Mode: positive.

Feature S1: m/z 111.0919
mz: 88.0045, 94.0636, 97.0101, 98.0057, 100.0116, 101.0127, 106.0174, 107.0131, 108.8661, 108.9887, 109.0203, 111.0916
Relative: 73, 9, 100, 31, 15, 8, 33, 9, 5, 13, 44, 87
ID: Ion formula probably C6H11N2+. A better scan would help confirm this. Some main peaks are unassigned, so the spectrum may be mixed. RT 14.7 min.

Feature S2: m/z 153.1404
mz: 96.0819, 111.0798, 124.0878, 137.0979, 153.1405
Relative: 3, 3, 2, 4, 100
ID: Ion formula probably C9H17N2+. A better scan would help confirm this. RT 14.6 min.

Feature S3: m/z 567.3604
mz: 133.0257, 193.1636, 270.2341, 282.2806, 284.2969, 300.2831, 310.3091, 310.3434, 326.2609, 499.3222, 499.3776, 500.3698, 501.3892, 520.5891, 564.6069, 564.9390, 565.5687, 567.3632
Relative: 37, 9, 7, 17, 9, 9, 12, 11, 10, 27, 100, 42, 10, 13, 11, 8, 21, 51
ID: Unassigned. RT 13.9 min.

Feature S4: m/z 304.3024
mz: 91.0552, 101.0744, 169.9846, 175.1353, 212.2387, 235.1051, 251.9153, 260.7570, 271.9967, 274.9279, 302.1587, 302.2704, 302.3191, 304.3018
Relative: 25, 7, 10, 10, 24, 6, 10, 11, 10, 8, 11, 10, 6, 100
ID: [M]+ of C21H38N; a weak lead is Benzododecinium, CCCCCCCCCCCC[N+](C)(C)Cc1ccccc1 or something close to it. RT 14.3 min.

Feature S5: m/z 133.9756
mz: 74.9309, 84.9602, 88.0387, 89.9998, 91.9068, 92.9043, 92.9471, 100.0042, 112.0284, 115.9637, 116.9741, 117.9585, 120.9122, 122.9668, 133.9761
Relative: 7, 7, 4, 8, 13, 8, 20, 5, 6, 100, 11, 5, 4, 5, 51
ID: Reads as inorganic or metal-containing ion. Estimated probability 0.80. RT 14.7 min.

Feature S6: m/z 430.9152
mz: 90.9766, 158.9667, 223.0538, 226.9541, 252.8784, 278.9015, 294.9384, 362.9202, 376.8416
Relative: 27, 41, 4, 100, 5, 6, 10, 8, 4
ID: Reads as inorganic or metal-containing ion. Estimated probability 0.80. RT 14.7 min.

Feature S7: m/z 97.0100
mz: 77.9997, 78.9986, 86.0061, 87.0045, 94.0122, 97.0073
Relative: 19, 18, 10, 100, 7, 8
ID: Ion formula probably C2H3F2O2+. Some main peaks are unassigned, so the spectrum may be mixed. RT 14.7 min.

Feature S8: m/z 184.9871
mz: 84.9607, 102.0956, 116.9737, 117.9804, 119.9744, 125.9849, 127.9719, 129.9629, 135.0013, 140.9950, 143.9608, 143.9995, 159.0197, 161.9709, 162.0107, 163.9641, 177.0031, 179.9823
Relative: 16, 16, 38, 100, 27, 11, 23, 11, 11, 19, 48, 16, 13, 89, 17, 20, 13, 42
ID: Reads as inorganic or metal-containing ion. Estimated probability 0.80. RT 14.8 min.

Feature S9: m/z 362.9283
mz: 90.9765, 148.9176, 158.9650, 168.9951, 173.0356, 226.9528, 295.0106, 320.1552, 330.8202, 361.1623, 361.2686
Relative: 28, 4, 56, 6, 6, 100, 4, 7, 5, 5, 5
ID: Reads as inorganic or metal-containing ion. Estimated probability 0.80. RT 14.6 min.

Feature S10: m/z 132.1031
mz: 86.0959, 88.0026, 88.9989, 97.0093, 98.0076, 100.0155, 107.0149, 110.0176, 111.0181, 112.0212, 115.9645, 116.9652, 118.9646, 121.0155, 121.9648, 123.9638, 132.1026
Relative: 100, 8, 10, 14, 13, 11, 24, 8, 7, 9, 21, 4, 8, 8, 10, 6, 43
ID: Composition C6H14NO2+; not identified further. A better scan would help confirm this. RT 14.7 min.

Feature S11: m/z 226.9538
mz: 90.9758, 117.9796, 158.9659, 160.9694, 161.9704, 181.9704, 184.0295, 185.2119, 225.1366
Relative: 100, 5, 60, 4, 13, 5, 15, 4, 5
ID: Reads as inorganic or metal-containing ion. Estimated probability 0.80. RT 14.6 min.

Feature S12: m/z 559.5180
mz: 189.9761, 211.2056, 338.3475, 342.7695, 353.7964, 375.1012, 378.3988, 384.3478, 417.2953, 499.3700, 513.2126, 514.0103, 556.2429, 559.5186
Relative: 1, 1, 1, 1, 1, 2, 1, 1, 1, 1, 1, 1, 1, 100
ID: Composition C34H68N2NaO2+; not identified further. Another ion of the same compound would help confirm this. RT 14.4 min.

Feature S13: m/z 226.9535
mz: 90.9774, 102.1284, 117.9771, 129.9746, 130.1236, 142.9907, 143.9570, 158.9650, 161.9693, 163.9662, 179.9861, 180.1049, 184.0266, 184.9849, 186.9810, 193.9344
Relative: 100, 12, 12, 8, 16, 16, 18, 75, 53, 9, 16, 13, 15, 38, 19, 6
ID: Reads as inorganic or metal-containing ion. A better scan would help confirm this. Estimated probability 0.74. RT 14.1 min.

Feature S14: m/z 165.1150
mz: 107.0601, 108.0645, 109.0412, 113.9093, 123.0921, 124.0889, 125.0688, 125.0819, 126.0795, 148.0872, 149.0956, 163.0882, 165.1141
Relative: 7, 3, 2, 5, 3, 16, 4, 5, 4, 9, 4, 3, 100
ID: Ion formula probably C8H13N4+. A better scan would help confirm this. RT 14.6 min.

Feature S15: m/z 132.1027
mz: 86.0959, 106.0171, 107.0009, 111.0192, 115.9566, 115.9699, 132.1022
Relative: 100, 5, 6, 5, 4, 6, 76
ion: C5H12N+, -, -, -, -, -, C6H14NO2+ (precursor)
ID: [M+H]+ of C6H13NO2; a weak lead is Leucine, CC(C)CC(N)C(=O)O or something close to it. Likely class: Carboxylic acids and derivatives. Estimated probability 0.63. RT 13.7 min.
Possible structures for C6H13NO2 [M+H]+ (probability): Leucine, CC(C)CC(N)C(=O)O: 0.63 | Isoleucine, CCC(C)C(N)C(=O)O: 0.06 | something else: 0.31

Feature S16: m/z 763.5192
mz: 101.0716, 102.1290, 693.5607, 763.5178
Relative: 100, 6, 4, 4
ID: Small ions: 102.1290 C6H16N+, 101.0716 C4H9N2O+. RT 14.6 min.

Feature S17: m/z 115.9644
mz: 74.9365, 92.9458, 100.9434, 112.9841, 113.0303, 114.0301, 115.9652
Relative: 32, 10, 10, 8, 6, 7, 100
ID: Reads as inorganic or metal-containing ion. A better scan would help confirm this. Estimated probability 0.78. RT 14.8 min.

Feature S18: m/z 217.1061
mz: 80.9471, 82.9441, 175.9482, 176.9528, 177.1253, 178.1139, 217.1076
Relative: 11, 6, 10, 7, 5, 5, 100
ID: Reads as inorganic or metal-containing ion. A better scan would help confirm this. Estimated probability 0.77. RT 14.4 min.

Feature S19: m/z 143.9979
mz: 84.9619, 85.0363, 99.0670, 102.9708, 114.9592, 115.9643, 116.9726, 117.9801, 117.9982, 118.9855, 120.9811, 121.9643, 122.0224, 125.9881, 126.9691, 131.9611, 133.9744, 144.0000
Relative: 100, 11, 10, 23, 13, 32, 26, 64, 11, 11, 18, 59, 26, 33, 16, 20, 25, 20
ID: Reads as inorganic or metal-containing ion. Estimated probability 0.80. RT 14.8 min.

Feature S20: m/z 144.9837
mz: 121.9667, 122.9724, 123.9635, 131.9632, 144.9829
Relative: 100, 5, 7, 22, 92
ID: Ion formula probably C5H2N2NaS+. A better scan would help confirm this. Some main peaks are unassigned, so the spectrum may be mixed. RT 14.3 min.

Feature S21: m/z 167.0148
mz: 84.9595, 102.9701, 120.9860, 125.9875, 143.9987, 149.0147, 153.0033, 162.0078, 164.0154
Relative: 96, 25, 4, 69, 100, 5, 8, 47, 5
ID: Likely manganese adduct ion: MnC6H10NO+. Estimated probability 0.63. RT 14.8 min.

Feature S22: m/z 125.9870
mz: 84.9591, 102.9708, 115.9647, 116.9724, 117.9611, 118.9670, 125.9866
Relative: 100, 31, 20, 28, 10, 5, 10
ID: Reads as inorganic or metal-containing ion. Estimated probability 0.80. RT 14.7 min.

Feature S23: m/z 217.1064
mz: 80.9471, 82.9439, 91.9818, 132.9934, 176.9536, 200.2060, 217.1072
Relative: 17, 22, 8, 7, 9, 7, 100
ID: Reads as inorganic or metal-containing ion. A better scan would help confirm this. Estimated probability 0.72. RT 13.8 min.

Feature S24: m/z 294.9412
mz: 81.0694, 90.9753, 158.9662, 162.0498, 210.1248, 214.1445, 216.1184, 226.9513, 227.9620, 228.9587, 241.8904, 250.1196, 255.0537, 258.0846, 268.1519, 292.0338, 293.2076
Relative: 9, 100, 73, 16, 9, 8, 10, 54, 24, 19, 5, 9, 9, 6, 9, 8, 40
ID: Reads as inorganic or metal-containing ion. Estimated probability 0.80. RT 14.5 min.

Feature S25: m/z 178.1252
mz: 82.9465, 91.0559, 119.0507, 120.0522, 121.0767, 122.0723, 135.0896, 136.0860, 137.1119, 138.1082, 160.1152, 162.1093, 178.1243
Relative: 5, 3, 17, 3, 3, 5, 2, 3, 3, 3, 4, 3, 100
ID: Losses from the precursor: H2O to 160.1152, C3H9N to 119.0507. RT 14.6 min.

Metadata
Species: Mus musculus
Instrument: maXis
Preparation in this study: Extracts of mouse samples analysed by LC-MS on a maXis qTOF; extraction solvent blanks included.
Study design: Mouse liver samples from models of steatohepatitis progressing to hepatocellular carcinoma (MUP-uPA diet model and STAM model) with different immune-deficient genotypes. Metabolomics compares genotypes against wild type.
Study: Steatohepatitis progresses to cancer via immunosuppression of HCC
